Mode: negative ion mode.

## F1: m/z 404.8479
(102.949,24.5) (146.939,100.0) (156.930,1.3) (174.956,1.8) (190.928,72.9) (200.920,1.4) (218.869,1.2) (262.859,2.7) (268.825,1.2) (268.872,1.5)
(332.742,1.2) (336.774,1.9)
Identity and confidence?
Reads as inorganic or metal-containing ion. Energy setting: 20.

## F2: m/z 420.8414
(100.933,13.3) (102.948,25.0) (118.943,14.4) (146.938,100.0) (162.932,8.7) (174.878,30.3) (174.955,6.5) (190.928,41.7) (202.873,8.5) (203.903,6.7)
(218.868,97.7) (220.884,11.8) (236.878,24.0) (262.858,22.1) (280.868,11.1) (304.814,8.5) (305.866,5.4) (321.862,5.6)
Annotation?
Reads as inorganic or metal-containing ion. Energy setting: 30.

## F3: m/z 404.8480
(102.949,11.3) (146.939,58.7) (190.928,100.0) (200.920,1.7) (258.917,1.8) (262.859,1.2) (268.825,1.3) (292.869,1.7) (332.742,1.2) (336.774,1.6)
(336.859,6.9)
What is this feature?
Reads as inorganic or metal-containing ion. Energy setting: 15.

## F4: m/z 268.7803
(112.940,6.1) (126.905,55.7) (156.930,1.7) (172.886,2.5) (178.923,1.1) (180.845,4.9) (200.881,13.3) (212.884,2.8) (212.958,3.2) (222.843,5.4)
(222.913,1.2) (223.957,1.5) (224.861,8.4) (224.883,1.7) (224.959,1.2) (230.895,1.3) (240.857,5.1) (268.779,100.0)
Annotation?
Reads as inorganic or metal-containing ion. Energy setting: 25.

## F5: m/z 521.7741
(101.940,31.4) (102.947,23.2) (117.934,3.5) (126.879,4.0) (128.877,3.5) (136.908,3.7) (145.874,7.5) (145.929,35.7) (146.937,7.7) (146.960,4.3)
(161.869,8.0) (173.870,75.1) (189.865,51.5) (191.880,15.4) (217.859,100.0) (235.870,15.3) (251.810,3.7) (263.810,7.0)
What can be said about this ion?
Reads as inorganic or metal-containing ion. Energy setting: 50.

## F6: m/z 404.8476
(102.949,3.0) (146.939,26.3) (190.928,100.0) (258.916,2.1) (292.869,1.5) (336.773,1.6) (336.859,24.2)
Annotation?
Reads as inorganic or metal-containing ion. Energy setting: 10.

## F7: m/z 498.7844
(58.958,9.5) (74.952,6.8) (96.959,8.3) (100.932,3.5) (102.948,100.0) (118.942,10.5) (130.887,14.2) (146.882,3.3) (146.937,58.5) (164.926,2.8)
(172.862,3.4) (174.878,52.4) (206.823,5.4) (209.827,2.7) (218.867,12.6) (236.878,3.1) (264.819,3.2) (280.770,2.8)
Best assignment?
Reads as inorganic or metal-containing ion. Energy setting: 50.

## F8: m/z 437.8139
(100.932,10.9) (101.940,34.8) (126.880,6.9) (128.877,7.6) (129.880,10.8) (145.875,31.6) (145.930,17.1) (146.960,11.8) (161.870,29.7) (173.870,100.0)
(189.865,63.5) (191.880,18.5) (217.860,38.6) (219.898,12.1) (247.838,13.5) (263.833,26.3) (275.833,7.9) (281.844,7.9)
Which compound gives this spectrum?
Reads as inorganic or metal-containing ion. Energy setting: 50.

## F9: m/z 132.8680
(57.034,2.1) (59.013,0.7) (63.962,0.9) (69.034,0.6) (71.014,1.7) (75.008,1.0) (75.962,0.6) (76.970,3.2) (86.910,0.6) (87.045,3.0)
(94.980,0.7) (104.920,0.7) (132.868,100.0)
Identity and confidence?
No formula scored well. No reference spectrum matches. Energy setting: 30.

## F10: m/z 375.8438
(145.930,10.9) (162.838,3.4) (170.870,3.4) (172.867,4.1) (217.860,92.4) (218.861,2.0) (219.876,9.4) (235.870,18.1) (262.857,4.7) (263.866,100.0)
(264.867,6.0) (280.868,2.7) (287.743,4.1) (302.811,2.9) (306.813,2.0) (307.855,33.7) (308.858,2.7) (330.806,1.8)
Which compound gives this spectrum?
Reads as inorganic or metal-containing ion. Energy setting: 20.

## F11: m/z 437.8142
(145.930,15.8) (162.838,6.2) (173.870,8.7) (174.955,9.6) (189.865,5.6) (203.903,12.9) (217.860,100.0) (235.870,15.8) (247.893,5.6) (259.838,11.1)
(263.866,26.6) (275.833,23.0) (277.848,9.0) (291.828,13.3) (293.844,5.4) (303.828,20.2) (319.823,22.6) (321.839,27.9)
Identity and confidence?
Reads as inorganic or metal-containing ion. Energy setting: 30.

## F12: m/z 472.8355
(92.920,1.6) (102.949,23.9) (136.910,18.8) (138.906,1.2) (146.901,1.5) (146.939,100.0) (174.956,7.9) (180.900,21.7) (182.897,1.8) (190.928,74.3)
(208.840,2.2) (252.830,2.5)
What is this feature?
Reads as inorganic or metal-containing ion. Energy setting: 30.

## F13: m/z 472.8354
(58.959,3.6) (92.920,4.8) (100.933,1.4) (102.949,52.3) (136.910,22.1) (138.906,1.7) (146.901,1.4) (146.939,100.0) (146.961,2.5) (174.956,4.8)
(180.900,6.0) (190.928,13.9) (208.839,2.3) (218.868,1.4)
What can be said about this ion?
Reads as inorganic or metal-containing ion. Energy setting: 40.

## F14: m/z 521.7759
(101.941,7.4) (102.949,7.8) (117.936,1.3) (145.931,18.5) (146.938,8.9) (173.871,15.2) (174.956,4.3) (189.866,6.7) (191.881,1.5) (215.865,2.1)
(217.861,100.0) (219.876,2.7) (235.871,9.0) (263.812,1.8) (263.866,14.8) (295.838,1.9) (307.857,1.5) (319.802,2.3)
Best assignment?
Reads as inorganic or metal-containing ion. Energy setting: 40.

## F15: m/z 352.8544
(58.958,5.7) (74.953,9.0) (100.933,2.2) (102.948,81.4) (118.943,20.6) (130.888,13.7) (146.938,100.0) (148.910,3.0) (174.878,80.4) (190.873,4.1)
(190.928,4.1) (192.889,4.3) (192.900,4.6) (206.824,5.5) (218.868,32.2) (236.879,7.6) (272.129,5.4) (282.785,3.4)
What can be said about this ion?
Reads as inorganic or metal-containing ion. Energy setting: 30.

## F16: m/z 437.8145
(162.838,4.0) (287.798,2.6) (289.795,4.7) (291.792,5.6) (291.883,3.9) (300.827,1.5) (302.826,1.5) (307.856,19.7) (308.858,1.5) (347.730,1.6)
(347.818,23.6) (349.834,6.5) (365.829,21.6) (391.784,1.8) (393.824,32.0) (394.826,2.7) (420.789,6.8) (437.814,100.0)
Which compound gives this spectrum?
Reads as inorganic or metal-containing ion. Energy setting: 10.

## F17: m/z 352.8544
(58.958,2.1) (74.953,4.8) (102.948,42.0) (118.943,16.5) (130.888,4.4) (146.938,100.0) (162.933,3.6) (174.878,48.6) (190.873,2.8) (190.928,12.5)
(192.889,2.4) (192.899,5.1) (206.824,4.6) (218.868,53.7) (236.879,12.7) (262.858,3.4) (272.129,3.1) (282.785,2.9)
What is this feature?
Reads as inorganic or metal-containing ion. Energy setting: 25.

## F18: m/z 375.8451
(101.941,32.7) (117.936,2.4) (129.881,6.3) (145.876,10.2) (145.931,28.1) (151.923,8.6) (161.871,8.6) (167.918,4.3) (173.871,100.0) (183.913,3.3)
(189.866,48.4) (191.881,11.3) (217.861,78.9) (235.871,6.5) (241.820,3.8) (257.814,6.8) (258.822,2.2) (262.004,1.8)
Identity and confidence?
Reads as inorganic or metal-containing ion. Energy setting: 40.

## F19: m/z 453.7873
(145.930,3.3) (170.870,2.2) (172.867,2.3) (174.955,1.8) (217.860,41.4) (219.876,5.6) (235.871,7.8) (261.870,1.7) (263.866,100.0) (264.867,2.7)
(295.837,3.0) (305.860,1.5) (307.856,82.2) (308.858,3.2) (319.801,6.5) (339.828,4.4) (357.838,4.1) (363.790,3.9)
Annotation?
Reads as inorganic or metal-containing ion. Energy setting: 20.

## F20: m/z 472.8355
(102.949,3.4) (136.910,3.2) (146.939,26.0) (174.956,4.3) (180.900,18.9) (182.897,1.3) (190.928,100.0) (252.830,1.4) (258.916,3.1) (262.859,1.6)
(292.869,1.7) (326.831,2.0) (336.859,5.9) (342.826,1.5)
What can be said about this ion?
Reads as inorganic or metal-containing ion. This scan alone may not settle the call. Energy setting: 20.

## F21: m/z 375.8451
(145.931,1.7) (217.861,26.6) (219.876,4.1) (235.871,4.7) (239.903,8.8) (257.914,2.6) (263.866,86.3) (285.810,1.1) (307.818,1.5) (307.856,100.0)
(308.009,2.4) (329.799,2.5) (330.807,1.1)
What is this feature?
Reads as inorganic or metal-containing ion. Energy setting: 15.

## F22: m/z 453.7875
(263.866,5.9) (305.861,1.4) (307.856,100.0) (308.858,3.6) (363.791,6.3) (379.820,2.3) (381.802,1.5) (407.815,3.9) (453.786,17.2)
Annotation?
Reads as inorganic or metal-containing ion. Energy setting: 10.

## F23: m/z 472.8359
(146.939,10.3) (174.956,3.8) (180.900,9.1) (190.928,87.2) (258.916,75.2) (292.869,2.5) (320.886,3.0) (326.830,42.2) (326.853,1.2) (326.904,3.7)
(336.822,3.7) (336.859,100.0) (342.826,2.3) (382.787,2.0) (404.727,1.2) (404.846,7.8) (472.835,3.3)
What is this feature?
Reads as inorganic or metal-containing ion. Energy setting: 10.

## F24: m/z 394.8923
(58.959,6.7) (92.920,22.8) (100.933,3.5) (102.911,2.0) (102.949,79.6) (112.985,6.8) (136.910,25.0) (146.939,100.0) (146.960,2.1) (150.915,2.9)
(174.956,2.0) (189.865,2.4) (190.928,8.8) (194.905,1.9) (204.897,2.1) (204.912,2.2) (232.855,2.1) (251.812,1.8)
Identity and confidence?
Reads as inorganic or metal-containing ion. Energy setting: 40.

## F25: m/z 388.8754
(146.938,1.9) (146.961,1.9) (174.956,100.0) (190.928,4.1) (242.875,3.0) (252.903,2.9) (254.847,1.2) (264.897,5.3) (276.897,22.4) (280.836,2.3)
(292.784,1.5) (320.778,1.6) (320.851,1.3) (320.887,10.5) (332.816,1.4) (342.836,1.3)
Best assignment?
Reads as inorganic or metal-containing ion. Energy setting: 20.

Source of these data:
Organism listed for the study: Homo sapiens
Dataset: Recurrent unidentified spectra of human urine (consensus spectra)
